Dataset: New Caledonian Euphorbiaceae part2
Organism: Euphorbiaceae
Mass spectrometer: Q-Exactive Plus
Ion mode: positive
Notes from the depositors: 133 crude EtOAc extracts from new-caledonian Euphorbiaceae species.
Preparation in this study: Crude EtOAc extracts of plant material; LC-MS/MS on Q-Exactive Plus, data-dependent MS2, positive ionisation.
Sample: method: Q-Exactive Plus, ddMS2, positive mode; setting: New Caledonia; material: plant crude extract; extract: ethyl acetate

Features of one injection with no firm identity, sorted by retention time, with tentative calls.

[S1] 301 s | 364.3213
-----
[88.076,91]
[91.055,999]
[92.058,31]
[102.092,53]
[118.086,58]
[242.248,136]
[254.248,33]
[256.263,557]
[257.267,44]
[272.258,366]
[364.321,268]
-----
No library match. No formula scored well. By mass alone: 118.086 C5H12NO2+, 102.092 C5H12NO+, 91.055 C7H7+, 88.076 C4H10NO+. Often a marker: 91.055 (benzyl or tropylium); isomers are possible.

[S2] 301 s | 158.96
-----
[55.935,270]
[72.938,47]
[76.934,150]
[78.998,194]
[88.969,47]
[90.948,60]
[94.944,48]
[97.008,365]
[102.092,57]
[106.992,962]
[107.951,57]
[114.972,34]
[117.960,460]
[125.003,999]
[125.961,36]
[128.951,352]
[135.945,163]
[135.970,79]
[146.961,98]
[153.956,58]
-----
Reads as calcium adduct ion (CaC4H2NO2Na+).

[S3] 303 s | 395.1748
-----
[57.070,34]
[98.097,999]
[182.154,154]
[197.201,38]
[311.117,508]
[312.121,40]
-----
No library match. No formula scored well. By mass alone: 98.097 C6H12N+.

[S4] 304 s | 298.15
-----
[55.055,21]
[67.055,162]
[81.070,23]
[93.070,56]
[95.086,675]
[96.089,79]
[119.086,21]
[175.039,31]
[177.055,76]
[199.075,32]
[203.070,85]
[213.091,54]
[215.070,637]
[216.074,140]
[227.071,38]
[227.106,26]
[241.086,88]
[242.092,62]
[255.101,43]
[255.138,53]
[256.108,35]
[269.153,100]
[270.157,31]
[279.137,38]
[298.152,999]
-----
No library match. No formula scored well. By mass alone: 95.086 C7H11+, 93.070 C7H9+, 67.055 C5H7+.

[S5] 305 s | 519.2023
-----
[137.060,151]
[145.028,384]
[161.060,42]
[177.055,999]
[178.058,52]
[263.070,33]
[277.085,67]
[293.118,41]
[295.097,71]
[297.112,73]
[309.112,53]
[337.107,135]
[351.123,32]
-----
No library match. No formula scored well.

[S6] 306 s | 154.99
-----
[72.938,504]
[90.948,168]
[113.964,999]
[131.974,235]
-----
Reads as inorganic or metal-containing ion.

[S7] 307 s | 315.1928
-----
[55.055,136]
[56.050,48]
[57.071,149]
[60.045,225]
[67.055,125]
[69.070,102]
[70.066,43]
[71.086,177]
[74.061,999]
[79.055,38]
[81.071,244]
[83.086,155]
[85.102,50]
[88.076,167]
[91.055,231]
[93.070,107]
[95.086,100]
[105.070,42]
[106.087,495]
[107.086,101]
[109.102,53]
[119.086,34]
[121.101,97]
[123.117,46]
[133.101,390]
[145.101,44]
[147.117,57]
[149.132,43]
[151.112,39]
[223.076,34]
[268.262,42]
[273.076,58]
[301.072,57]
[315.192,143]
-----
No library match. No formula scored well. By mass alone: 147.117 C11H15+, 133.101 C10H13+, 121.101 C9H13+, 109.102 C8H13+, 107.086 C8H11+, 106.087 C4H12NO2+, 95.086 C7H11+, 93.070 C7H9+, 91.055 C7H7+, 88.076 C4H10NO+, 83.086 C6H11+, 81.071 C6H9+, 74.061 C3H8NO+, 71.086 C5H11+, 69.070 C5H9+, 67.055 C5H7+, 55.055 C4H7+. Often a marker: 91.055 (benzyl or tropylium); isomers are possible.

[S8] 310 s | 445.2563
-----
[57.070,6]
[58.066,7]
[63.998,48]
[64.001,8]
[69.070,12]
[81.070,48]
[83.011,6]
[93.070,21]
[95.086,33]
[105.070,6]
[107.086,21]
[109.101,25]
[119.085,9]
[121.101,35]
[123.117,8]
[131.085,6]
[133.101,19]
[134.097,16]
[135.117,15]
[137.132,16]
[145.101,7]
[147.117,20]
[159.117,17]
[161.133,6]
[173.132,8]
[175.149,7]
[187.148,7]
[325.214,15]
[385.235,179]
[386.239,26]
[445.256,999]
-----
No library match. No formula scored well. By mass alone: 159.117 C12H15+, 147.117 C11H15+, 137.132 C10H17+, 135.117 C10H15+, 134.097 C9H12N+, 133.101 C10H13+, 121.101 C9H13+, 109.101 C8H13+, 107.086 C8H11+, 95.086 C7H11+, 93.070 C7H9+, 81.070 C6H9+, 69.070 C5H9+.

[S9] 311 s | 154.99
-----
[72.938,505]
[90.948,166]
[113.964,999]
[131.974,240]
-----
Reads as inorganic or metal-containing ion.

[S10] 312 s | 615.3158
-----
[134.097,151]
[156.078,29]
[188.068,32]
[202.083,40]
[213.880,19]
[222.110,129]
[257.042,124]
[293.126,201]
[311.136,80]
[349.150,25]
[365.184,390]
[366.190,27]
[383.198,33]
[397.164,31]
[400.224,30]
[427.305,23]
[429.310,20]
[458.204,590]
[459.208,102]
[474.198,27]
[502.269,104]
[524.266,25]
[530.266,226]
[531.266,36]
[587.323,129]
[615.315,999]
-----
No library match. No formula scored well. By mass alone: 134.097 C9H12N+.

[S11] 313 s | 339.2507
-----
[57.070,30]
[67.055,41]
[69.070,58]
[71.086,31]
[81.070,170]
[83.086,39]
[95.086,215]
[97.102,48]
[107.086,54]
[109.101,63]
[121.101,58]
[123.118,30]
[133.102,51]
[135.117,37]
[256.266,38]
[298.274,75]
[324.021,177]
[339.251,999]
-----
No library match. No formula scored well. By mass alone: 135.117 C10H15+, 133.102 C10H13+, 121.101 C9H13+, 109.101 C8H13+, 107.086 C8H11+, 97.102 C7H13+, 95.086 C7H11+, 83.086 C6H11+, 81.070 C6H9+, 71.086 C5H11+, 69.070 C5H9+, 67.055 C5H7+, 57.070 C4H9+.

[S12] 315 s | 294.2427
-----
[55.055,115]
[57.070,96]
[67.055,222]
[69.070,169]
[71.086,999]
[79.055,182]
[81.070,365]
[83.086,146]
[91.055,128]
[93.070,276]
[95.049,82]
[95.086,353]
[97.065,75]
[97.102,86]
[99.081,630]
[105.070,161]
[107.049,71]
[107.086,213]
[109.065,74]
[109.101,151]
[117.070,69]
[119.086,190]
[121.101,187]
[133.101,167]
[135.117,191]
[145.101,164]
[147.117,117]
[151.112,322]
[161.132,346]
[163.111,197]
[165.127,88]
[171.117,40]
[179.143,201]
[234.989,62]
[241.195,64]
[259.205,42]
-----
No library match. No formula scored well. By mass alone: 165.127 C11H17O+, 161.132 C12H17+, 151.112 C10H15O+, 135.117 C10H15+, 133.101 C10H13+, 121.101 C9H13+, 119.086 C9H11+, 109.101 C8H13+, 109.065 C7H9O+, 107.086 C8H11+, 107.049 C7H7O+, 105.070 C8H9+, 99.081 C6H11O+, 97.102 C7H13+, 97.065 C6H9O+, 95.086 C7H11+, 95.049 C6H7O+, 93.070 C7H9+, 91.055 C7H7+, 83.086 C6H11+, 81.070 C6H9+, 79.055 C6H7+, 71.086 C5H11+, 69.070 C5H9+, 67.055 C5H7+, 57.070 C4H9+, 55.055 C4H7+.

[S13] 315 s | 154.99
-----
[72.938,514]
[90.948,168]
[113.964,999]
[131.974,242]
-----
Reads as inorganic or metal-containing ion.

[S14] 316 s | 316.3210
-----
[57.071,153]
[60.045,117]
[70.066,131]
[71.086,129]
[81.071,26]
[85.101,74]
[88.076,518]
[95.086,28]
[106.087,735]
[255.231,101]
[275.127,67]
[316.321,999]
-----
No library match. No formula scored well. By mass alone: 106.087 C4H12NO2+, 88.076 C4H10NO+, 85.101 C6H13+, 71.086 C5H11+.

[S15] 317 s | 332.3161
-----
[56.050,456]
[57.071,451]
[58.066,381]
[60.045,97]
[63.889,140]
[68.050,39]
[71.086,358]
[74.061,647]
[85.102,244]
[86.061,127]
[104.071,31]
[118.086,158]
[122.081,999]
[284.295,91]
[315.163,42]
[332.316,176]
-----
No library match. No formula scored well. By mass alone: 122.081 C4H12NO3+, 118.086 C5H12NO2+, 86.061 C4H8NO+, 85.102 C6H13+, 74.061 C3H8NO+, 71.086 C5H11+.

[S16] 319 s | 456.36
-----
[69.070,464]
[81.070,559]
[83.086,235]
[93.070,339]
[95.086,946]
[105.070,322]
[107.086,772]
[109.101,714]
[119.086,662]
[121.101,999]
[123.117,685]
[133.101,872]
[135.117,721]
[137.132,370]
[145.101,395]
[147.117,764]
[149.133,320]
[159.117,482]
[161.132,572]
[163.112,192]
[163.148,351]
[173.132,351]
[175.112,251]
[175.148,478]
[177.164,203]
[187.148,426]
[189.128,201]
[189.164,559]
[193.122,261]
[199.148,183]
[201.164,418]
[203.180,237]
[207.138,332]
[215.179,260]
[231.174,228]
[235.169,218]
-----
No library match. No formula scored well. By mass alone: 163.148 C12H19+, 161.132 C12H17+, 159.117 C12H15+, 149.133 C11H17+, 147.117 C11H15+, 145.101 C11H13+, 137.132 C10H17+, 135.117 C10H15+, 133.101 C10H13+, 123.117 C9H15+, 121.101 C9H13+, 119.086 C9H11+, 109.101 C8H13+, 107.086 C8H11+, 105.070 C8H9+, 95.086 C7H11+, 93.070 C7H9+, 83.086 C6H11+, 81.070 C6H9+, 69.070 C5H9+.
